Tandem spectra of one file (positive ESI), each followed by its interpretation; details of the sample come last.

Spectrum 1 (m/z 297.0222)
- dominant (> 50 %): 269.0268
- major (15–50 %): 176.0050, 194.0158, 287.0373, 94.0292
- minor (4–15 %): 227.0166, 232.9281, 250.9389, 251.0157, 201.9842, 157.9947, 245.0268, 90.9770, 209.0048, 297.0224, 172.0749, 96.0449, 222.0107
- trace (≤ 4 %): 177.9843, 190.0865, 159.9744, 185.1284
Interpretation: Precursor loses CO to 269.0268. By mass alone: 94.0292 C5H4NO+. Retention time: 239 s.

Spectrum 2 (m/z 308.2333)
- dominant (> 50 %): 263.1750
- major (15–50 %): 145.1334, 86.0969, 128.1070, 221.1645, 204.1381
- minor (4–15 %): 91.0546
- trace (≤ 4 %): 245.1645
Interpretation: Ion formula probably C17H30N3O2+. Estimated probability 0.80. Retention time: 241 s.
Assigned peaks: 86.0969 C5H12N+; 91.0546 C7H7+; 128.1070 C7H14NO+; 145.1334 C7H17N2O+; 204.1381 C13H18NO+; 221.1645 C13H21N2O+ (loss of C4H9NO); 263.1750 C15H23N2O2+ (loss of C2H7N)

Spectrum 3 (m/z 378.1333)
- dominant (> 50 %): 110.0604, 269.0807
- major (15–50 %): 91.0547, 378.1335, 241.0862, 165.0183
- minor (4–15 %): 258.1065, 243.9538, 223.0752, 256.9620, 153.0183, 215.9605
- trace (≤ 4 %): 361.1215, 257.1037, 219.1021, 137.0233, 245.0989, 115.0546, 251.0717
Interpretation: Formula candidates: C22H20NO5+, score 0.76. Assuming C22H20NO5+: fragments: 269.0807 C16H13O4+, 241.0862 C15H13O3+, 223.0752 C15H11O2+, 165.0183 C8H5O4+, 153.0183 C7H5O4+, 110.0604 C6H8NO+, 91.0547 C7H7+. Retention time: 237 s.

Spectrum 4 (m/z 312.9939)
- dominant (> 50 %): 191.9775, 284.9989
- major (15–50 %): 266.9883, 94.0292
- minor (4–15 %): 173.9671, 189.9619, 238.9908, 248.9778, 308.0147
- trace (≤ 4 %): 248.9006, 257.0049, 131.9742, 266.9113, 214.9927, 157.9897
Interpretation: Formula candidates: C11H9N2O5S2+, score 0.50. Top candidate: [M+H]+ of C11H8N2O5S2. Assuming C11H9N2O5S2+: main product ions: 284.9989 C10H9N2O4S2+, 266.9883 C10H7N2O3S2+, 191.9775 C5H6NO3S2+, 189.9619 C5H4NO3S2+, 173.9671 C5H4NO2S2+, 94.0292 C5H4NO+. Precursor loses CO to 284.9989, CH2O2 to 266.9883. Retention time: 238 s.

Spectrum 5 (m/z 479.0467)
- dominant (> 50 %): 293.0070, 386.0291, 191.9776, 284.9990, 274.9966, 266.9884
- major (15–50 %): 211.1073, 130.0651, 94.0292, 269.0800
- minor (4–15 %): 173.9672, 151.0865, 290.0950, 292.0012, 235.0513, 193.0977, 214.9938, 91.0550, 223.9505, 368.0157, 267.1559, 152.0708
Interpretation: By mass alone: 152.0708 C8H10NO2+, 130.0651 C9H8N+, 94.0292 C5H4NO+, 91.0550 C7H7+. Retention time: 238 s.

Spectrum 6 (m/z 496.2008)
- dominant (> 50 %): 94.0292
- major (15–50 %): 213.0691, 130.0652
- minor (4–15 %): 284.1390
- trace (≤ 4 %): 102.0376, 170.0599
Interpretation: By mass alone: 130.0652 C9H8N+, 94.0292 C5H4NO+. Retention time: 238 s.

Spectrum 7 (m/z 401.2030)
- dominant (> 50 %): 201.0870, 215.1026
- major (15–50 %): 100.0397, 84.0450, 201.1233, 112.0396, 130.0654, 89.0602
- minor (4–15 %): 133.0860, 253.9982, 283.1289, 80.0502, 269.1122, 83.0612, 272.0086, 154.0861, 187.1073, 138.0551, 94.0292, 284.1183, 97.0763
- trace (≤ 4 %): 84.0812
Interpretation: Ion formula probably C17H29N4O7+. Estimated probability 0.57. Retention time: 239 s.
Assigned peaks: 80.0502 C5H6N+; 83.0612 C4H7N2+; 84.0450 C4H6NO+; 89.0602 C4H9O2+; 94.0292 C5H4NO+; 97.0763 C5H9N2+; 100.0397 C4H6NO2+; 112.0396 C5H6NO2+; 130.0654 C9H8N+; 133.0860 C6H13O3+; 138.0551 C7H8NO2+; 154.0861 C8H12NO2+; 187.1073 C8H15N2O3+; 201.0870 C8H13N2O4+; 201.1233 C9H17N2O3+; 215.1026 C9H15N2O4+; 269.1122 C12H17N2O5+; 283.1289 C13H19N2O5+

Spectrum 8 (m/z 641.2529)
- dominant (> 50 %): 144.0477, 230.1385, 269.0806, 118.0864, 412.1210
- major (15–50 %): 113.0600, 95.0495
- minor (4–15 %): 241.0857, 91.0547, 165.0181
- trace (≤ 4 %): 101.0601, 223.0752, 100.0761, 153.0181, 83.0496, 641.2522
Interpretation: By mass alone: 118.0864 C5H12NO2+, 113.0600 C6H9O2+, 95.0495 C6H7O+, 91.0547 C7H7+. Retention time: 237 s.

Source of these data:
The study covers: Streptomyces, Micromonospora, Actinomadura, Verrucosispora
MS platform: Q Exactive
Run details: strain: PTE-028; medium: medium A1; method: Q Exactive, C18, positive mode; material: bacterial culture crude extract; time: 7 days; extract: ethyl acetate
Dataset: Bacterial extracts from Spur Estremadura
